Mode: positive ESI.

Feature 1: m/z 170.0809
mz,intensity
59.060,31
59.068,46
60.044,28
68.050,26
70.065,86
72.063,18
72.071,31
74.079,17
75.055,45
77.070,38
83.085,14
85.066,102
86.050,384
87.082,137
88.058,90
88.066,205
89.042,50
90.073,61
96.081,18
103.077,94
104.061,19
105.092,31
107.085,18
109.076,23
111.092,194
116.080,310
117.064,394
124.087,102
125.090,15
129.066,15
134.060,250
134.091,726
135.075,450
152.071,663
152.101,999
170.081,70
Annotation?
Likely formula C8H11NO3 ([M+H]+, ion C8H12NO3+). Much of the strong signal is not assigned to this ion. Elutes at 12.2 min.

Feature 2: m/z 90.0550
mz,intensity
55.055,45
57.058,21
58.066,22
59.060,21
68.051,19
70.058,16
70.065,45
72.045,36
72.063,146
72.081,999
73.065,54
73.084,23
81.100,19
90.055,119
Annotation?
Ion formula C3H8NO2+; adduct and structure open. Much of the strong signal is not assigned to this ion. Elutes at 12.4 min.

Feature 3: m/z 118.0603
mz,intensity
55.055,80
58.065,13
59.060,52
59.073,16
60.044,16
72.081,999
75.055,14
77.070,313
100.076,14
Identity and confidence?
Unknown. Elutes at 12.4 min.

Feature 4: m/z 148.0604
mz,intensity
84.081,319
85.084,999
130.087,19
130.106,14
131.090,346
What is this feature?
Ion formula C5H10NO4+; adduct and structure open. Much of the strong signal is not assigned to this ion. Elutes at 12.4 min.

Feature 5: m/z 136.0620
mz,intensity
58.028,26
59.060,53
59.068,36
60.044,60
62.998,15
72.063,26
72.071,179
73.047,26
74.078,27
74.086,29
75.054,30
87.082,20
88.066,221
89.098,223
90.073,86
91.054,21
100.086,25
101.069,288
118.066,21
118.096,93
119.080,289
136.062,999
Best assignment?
Ion formula probably C5H6N5+. Elutes at 12.4 min.

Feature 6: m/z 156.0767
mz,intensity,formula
58.065,140,C3H8N+ loss of C3H2N2O2
59.041,20,
67.054,25,
69.879,21,
70.065,118,C4H8N+ loss of C2H2N2O2
72.081,83,C4H10N+ loss of C2N2O2
73.076,30,
74.060,38,
83.049,25,
83.060,36,
83.085,33,
84.044,29,
85.076,92,C4H9N2+ loss of C2HNO2
86.097,24,
93.044,28,
95.060,68,C5H7N2+ loss of CH3NO2
97.065,25,
97.076,67,C5H9N2+ loss of CHNO2
110.071,999,C5H8N3+ histidine immonium
114.066,81,C4H8N3O+ loss of C2H2O
114.074,24,
114.083,30,
114.091,68,
115.087,93,
115.095,232,
156.077,136,C6H10N3O2+ (precursor)
What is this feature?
[M+H]+ of C6H9N3O2, probably histidine, NC(Cc1c[nH]cn1)C(=O)O. Elutes at 12.4 min.
Chance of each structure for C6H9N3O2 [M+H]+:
- histidine, NC(Cc1c[nH]cn1)C(=O)O 0.90
- other 0.10

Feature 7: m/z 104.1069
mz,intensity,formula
56.050,55,C3H6N+ loss of C2H8O
57.034,23,C3H5O+ loss of C2H9N
58.029,17,
58.065,438,C3H8N+ loss of C2H6O
60.081,187,C3H10N+ loss of C2H4O
61.011,28,
62.060,21,C2H8NO+ loss of C3H6
62.982,16,
69.034,45,
74.060,26,C3H8NO+ loss of C2H6
86.060,201,
87.044,180,
87.063,90,
104.107,999,C5H14NO+ (precursor)
Which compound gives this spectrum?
Tentatively Choline, C[N+](C)(C)CCO (C5H14NO, [M]+). Elutes at 12.5 min.
Chance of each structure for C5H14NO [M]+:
- Choline, C[N+](C)(C)CCO 0.55
- other 0.45

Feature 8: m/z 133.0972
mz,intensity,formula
70.065,999,C4H8N+ loss of CH5NO2
86.096,28,
87.100,129,
115.086,54,C5H11N2O+ loss of H2O
115.096,16,
116.071,420,C5H10NO2+ loss of NH3
133.097,14,C5H13N2O2+ (precursor)
Best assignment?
[M+H]+ of C5H12N2O2, probably Ornithine, NCCCC(N)C(=O)O. Elutes at 12.5 min.
Chance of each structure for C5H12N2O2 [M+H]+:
- Ornithine, NCCCC(N)C(=O)O 0.83
- other 0.17

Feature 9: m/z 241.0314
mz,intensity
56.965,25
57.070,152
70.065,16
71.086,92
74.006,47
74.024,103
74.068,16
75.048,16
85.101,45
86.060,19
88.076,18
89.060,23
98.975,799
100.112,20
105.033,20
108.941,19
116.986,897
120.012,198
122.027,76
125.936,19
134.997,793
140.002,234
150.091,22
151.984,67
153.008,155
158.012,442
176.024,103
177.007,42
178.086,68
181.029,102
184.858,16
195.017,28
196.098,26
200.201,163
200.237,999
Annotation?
Ion formula C6H13N2O4S2+; adduct and structure open. Much of the strong signal is not assigned to this ion. Elutes at 12.7 min.

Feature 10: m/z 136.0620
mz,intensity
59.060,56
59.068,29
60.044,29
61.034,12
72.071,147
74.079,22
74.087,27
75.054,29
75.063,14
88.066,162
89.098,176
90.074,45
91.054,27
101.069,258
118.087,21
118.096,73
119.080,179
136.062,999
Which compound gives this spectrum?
Ion formula probably C5H6N5+. Elutes at 12.8 min.

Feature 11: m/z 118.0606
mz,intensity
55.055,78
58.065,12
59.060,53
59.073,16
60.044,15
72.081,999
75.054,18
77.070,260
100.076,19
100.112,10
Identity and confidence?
No annotation. Elutes at 12.8 min.

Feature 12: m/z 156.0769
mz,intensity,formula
51.071,12,
55.055,22,
56.050,16,
58.065,64,C3H8N+ loss of C3H2N2O2
68.058,17,
70.065,27,
72.081,40,C4H10N+ loss of C2N2O2
73.076,24,
74.060,47,C3H8NO+ loss of C3H2N2O
82.052,20,
83.049,17,
83.060,30,
83.085,18,
85.076,47,C4H9N2+ loss of C2HNO2
93.045,32,
95.060,45,C5H7N2+ loss of CH3NO2
97.065,30,
97.076,27,
110.071,999,C5H8N3+ histidine immonium
111.055,16,
114.066,45,C4H8N3O+ loss of C2H2O
114.083,46,
114.092,66,
115.095,167,
139.087,19,
152.978,17,
156.076,105,C6H10N3O2+ (precursor)
Annotation?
[M+H]+ of C6H9N3O2, probably histidine, NC(Cc1c[nH]cn1)C(=O)O. Elutes at 12.9 min.
Chance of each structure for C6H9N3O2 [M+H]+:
- histidine, NC(Cc1c[nH]cn1)C(=O)O 0.90
- other 0.10

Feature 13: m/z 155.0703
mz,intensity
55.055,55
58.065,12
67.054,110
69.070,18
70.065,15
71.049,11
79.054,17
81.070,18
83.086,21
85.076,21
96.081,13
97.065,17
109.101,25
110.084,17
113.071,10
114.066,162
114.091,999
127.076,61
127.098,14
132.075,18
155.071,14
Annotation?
Ion formula probably C8H11O3+. The call may need more than this one scan. Much of the strong signal is not assigned to this ion. Elutes at 12.9 min.

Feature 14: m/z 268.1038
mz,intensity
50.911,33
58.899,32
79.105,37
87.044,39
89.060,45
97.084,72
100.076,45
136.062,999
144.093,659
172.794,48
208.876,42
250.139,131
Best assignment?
Precursor loses C5H8O4 to 136.062. Low-mass fragments fit 136.062 C5H6N5+. Often a marker: 136.062 (protonated adenine); isomers are possible. Elutes at 13.0 min.

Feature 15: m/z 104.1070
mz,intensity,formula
56.050,76,C3H6N+ loss of C2H8O
57.034,42,C3H5O+ loss of C2H9N
58.029,27,
58.065,477,C3H8N+ loss of C2H6O
60.081,164,C3H10N+ loss of C2H4O
62.982,24,
68.050,47,
69.034,54,
84.918,19,
86.060,209,
87.044,206,
87.063,71,
104.107,999,C5H14NO+ (precursor)
What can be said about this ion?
Tentatively Choline, C[N+](C)(C)CCO (C5H14NO, [M]+). Likely class: Organonitrogen compounds. Elutes at 13.1 min.
Chance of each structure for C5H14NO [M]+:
- Choline, C[N+](C)(C)CCO 0.55
- other 0.45

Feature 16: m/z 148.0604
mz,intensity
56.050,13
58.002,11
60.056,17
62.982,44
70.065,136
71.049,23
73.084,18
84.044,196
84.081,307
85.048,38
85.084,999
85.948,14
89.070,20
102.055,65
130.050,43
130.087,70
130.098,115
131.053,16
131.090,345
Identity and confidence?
Ion formula C5H10NO4+; adduct and structure open. Much of the strong signal is not assigned to this ion. Elutes at 13.1 min.

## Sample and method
Sample origin: Mus musculus
MS platform: Q Exactive
This injection: material: bone marrow-derived macrophages; method: Q Exactive; 13C6-glucose labelling
Data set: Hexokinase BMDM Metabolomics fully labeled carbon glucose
Tags: Hexokinase
